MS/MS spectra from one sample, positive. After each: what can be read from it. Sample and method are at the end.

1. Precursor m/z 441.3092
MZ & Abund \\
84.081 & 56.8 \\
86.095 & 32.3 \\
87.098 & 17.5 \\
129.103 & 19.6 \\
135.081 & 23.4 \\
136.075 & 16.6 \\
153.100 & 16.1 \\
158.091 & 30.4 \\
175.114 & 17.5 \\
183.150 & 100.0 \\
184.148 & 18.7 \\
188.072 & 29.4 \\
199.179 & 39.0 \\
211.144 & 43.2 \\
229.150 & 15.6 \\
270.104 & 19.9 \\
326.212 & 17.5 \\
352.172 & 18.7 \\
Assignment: Tentative composition C22H41N4O5+. A better scan would help confirm this. Estimated probability 0.58. Observed at 2.7 min.
Peak assignments: m/z 326.212 C21H28NO2+; m/z 211.144 C11H19N2O2+; m/z 188.072 C11H10NO2+; m/z 183.150 C10H19N2O+; m/z 136.075 C6H8N4+•; m/z 135.081 C9H11O+; m/z 84.081 C5H10N+

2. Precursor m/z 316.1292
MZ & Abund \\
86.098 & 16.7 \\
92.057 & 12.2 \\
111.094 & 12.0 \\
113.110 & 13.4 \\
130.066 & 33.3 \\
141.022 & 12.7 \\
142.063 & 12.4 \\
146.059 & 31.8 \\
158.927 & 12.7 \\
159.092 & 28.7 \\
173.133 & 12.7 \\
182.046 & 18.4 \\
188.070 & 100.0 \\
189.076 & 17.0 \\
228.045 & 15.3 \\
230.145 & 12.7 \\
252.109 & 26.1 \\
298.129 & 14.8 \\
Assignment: Composition C16H18N3O4+; not identified further. Observed at 2.7 min.

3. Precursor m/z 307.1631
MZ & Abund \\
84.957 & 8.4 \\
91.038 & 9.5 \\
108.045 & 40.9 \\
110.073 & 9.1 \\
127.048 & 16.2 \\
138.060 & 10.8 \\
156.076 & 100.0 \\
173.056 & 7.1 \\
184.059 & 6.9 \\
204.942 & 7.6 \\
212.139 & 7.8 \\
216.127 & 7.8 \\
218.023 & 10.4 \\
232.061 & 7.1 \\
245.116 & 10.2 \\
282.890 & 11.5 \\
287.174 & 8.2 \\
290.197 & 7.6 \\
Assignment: C14H24N2NaO4+; most likely C14H24N2O4 as [M+Na]+. No structure assigned. This ion alone may not settle the call. Estimated probability 0.72. Observed at 3.5 min.
Peak assignments: m/z 245.116 C13H18NaO3+ (CH6N2O lost); m/z 173.056 C6H9N2O4+; m/z 127.048 C3H8N2NaO2+; m/z 108.045 C6H6NO+

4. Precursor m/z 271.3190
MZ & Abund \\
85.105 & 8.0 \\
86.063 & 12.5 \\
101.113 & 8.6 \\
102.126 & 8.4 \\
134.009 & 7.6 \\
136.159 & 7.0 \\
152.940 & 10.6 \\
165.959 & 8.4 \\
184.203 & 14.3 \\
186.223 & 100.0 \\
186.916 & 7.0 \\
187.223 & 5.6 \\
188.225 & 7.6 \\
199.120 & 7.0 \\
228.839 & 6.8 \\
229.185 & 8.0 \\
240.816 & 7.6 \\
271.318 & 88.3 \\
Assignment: Tentative composition C18H40N+. The selected precursor is its M+1 isotope peak. Estimated probability 0.80. Observed at 5.4 min.

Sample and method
Mass spectrometer: maXis
Preparation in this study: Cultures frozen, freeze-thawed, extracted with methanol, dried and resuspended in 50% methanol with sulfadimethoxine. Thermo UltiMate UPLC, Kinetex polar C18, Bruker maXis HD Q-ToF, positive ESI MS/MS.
Medium: fecal culture medium with bile salts
Extract: methanol
Time: 72 h anaerobic incubation
Run type: medium control
Method: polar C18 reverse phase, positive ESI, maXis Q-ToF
Strain: Propionibacterium acnes HL025PA2
Study: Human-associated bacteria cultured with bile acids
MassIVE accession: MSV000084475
